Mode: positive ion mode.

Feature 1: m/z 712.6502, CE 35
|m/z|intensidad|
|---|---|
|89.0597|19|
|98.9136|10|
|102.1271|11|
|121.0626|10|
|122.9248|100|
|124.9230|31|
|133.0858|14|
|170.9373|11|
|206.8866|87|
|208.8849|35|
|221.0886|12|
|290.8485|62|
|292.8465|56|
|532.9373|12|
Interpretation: Unknown. It comes off at 489 s.

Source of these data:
Species: Homo sapiens
Instrument: Obitrap ID-X Tribrid
Material: tibial bone
Method: HILIC, positive ESI, metabolomics
Time: 219 days post-mortem
Clinical group: deceased body donor
Decomposition stage: Skeletonised
Dataset: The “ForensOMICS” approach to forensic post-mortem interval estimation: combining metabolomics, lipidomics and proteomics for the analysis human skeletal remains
